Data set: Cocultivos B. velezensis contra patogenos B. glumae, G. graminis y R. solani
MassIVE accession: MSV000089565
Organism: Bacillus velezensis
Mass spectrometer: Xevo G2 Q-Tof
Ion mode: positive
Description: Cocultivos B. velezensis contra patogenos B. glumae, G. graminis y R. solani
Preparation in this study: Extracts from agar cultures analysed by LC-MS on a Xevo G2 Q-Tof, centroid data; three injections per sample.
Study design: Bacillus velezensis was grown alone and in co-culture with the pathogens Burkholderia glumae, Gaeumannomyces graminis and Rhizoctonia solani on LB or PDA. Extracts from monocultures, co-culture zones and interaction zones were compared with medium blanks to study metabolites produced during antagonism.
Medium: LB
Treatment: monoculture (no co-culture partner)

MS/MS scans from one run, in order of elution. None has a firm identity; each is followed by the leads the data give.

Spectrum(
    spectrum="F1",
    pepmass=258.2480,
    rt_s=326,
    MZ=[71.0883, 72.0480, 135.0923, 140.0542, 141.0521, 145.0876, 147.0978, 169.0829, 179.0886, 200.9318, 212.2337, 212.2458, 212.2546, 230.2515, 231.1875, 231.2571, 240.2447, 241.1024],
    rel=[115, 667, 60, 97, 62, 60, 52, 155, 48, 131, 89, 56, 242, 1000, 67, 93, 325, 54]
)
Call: Precursor loses CO to 230.2515.

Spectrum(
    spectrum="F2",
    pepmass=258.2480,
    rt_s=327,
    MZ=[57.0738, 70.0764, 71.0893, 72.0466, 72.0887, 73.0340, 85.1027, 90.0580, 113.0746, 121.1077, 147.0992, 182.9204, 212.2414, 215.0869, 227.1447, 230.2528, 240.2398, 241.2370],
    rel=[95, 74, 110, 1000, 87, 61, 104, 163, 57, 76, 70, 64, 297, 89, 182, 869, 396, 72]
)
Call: Precursor loses CO to 230.2528, CH2O2 to 212.2414.

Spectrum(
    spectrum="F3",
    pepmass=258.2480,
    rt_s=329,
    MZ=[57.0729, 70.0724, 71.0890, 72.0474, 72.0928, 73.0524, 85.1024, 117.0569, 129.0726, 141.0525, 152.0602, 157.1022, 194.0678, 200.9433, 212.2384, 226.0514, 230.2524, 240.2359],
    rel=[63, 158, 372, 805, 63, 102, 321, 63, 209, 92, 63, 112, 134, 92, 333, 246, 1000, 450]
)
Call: Precursor loses H2O to 240.2359, CO to 230.2524.

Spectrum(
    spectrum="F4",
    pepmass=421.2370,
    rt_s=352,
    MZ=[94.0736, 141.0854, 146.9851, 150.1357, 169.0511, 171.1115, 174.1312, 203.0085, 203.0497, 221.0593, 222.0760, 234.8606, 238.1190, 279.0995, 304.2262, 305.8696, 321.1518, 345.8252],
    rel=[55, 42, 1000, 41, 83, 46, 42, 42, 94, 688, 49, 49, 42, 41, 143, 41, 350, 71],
    label=["", "", "C4H4O4P+", "", "C8H9O4+", "", "", "", "", "", "", "", "", "C9H21NaO6P+", "", "", "", ""]
)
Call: Likely Tri(butoxyethyl)phosphate, CCCCOCCOP(=O)(OCCOCCCC)OCCOCCCC (C18H39O7P, [M+Na]+). Likely class: Organic phosphoric acids and derivatives. Confidence 0.71.
Candidates for C18H39O7P [M+Na]+, with the chance of each: Tri(butoxyethyl)phosphate, CCCCOCCOP(=O)(OCCOCCCC)OCCOCCCC, p=75%; something else, p=25%

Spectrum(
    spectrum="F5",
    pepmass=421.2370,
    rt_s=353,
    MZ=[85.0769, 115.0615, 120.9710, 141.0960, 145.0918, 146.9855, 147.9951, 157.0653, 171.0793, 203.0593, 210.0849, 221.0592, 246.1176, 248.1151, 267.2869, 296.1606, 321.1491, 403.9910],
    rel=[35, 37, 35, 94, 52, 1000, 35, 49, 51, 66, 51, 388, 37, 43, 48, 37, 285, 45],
    label=["", "", "", "", "", "C4H4O4P+", "", "C11H9O+", "", "", "", "", "", "", "", "", "", ""]
)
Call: [M+Na]+ of C18H39O7P; best candidate, uncertain: Tri(butoxyethyl)phosphate, CCCCOCCOP(=O)(OCCOCCCC)OCCOCCCC. Likely class: Organic phosphoric acids and derivatives. This scan alone may not settle the call. Confidence 0.66.
Candidates for C18H39O7P [M+Na]+, with the chance of each: Tri(butoxyethyl)phosphate, CCCCOCCOP(=O)(OCCOCCCC)OCCOCCCC, p=69%; something else, p=31%

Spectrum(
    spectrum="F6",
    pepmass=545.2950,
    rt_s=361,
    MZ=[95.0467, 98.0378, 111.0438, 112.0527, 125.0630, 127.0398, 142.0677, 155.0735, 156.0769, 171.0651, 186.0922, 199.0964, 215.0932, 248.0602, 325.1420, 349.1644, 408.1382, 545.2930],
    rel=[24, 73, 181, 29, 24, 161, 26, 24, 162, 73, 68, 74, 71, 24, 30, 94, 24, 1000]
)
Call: Small ions: 127.0398 C6H7O3+.

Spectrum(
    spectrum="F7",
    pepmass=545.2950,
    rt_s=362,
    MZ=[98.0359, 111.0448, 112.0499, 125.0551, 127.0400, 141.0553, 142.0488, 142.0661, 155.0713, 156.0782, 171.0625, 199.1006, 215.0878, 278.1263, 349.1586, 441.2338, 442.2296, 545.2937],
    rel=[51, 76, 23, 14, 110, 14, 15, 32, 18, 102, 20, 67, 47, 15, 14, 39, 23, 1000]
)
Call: Small ions: 155.0713 C8H11O3+, 142.0661 C10H8N+, 127.0400 C6H7O3+, 111.0448 C6H7O2+.

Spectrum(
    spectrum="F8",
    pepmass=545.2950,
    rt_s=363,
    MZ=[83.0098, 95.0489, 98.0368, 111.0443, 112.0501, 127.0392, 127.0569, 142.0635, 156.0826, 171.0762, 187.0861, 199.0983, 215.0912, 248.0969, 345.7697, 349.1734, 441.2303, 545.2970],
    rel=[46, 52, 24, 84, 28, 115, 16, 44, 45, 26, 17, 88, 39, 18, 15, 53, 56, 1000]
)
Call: Small ions: 156.0826 C11H10N+.

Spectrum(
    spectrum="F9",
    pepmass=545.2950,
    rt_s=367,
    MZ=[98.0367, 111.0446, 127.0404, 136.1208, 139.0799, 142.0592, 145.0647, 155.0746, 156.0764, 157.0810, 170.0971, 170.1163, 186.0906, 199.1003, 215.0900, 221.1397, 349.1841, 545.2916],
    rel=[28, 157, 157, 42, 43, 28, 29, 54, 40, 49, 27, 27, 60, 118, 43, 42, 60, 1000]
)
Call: Small ions: 170.0971 C12H12N+, 127.0404 C6H7O3+.

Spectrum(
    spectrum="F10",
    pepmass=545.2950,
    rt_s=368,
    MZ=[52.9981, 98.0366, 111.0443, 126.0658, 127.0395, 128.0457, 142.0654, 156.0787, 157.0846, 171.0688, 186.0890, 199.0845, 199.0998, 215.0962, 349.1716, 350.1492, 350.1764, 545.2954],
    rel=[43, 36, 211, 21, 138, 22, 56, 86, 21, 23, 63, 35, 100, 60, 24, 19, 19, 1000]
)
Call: Small ions: 142.0654 C10H8N+.

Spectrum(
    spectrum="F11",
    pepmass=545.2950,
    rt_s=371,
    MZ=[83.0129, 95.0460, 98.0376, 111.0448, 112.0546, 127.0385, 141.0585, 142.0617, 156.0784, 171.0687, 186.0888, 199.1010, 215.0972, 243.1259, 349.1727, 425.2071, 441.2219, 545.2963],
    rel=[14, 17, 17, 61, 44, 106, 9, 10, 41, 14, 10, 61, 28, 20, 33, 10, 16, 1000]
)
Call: Small ions: 142.0617 C5H8N3O2+, 111.0448 C6H7O2+, 83.0129 C4H3O2+.

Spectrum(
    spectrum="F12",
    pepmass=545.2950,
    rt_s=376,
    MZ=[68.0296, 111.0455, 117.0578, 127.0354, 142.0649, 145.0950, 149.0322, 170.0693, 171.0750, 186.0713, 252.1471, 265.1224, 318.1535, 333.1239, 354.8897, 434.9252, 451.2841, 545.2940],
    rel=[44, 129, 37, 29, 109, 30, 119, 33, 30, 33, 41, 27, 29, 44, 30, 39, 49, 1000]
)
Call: Small ions: 111.0455 C6H7O2+.

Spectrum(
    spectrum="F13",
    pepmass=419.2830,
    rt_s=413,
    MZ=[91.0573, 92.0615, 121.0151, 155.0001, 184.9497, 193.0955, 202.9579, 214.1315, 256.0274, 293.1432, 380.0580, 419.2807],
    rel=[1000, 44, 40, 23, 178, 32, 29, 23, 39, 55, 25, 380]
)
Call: Best ion formula, uncertain: C25H39O5+. This scan alone may not settle the call. Some main peaks are unassigned, so the spectrum may be mixed.

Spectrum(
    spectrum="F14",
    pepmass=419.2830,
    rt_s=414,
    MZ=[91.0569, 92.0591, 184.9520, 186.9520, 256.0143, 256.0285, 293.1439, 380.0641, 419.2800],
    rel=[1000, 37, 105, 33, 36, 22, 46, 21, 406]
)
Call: Best ion formula, uncertain: C25H39O5+. This scan alone may not settle the call. Some main peaks are unassigned, so the spectrum may be mixed.

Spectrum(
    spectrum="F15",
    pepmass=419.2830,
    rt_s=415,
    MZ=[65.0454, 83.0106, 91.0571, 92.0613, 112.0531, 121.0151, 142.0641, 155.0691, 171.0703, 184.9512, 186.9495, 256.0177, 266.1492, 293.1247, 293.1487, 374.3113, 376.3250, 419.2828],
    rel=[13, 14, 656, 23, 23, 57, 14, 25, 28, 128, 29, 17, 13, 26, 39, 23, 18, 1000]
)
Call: Best ion formula, uncertain: C25H39O5+. This scan alone may not settle the call.

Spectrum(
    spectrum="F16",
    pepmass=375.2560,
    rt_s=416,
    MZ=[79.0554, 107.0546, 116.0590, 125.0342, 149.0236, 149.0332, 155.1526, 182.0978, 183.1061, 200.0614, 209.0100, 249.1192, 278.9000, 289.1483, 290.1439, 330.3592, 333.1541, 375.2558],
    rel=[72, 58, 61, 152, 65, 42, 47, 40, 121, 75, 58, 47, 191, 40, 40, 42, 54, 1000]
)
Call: Best ion formula, uncertain: C23H35O4+. This scan alone may not settle the call.

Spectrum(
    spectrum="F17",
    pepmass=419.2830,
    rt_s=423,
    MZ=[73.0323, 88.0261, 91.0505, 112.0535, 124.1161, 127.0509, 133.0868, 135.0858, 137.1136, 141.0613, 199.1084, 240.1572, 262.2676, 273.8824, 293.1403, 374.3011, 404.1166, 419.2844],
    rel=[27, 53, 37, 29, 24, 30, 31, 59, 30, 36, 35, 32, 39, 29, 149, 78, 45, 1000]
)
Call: Best ion formula, uncertain: C25H39O5+. This scan alone may not settle the call.

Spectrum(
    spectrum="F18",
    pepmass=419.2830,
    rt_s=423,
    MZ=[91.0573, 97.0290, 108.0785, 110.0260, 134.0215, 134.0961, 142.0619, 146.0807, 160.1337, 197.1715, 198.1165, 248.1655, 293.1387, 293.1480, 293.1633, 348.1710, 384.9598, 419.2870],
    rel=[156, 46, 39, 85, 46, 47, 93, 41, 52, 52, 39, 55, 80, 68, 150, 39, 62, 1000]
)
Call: Small ions: 142.0619 C5H8N3O2+, 97.0290 C5H5O2+.

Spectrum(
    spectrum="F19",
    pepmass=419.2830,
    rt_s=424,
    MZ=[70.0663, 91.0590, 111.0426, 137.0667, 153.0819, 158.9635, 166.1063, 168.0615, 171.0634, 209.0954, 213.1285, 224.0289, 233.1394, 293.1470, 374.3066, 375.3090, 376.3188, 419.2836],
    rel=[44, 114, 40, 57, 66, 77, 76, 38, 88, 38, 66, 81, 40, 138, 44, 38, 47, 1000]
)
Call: Small ions: 70.0663 C4H8N+.

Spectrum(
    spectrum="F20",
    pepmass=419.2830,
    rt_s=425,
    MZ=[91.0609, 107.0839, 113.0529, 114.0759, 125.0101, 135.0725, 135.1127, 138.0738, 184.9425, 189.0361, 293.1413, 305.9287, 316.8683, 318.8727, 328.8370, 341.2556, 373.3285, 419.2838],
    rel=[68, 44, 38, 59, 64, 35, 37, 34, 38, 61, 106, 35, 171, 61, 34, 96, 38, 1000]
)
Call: Best ion formula, uncertain: C25H39O5+. This scan alone may not settle the call.

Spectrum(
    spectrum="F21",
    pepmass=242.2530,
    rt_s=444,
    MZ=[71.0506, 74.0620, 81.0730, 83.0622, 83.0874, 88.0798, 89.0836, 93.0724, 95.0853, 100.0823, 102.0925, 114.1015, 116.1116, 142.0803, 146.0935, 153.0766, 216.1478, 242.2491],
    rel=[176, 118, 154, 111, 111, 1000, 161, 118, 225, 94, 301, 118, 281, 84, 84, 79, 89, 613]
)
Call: Unknown.

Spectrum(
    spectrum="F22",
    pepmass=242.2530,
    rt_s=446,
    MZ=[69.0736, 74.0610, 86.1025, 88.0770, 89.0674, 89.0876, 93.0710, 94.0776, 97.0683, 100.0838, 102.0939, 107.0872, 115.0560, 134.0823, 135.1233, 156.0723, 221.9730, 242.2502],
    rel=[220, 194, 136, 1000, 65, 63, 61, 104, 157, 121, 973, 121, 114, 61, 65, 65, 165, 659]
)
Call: No annotation.

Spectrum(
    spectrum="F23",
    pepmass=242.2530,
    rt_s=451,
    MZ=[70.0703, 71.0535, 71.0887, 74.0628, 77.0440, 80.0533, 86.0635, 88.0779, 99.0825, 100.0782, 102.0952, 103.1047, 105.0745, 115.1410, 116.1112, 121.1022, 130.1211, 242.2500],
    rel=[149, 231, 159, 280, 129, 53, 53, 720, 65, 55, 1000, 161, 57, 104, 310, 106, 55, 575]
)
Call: No annotation.

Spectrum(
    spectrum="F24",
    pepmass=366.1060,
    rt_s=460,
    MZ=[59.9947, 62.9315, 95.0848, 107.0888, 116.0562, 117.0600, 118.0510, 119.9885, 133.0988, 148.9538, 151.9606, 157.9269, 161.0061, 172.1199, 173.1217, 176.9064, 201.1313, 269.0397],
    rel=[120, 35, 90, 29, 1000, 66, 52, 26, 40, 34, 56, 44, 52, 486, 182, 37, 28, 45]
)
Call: Small ions: 118.0510 C4H8NO3+.

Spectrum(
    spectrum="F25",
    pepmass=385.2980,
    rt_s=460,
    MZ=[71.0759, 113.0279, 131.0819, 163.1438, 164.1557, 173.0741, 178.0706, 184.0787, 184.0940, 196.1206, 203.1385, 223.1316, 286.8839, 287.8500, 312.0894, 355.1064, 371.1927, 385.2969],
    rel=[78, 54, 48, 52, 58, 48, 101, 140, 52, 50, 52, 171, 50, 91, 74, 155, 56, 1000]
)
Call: Small ions: 131.0819 C5H11N2O2+.
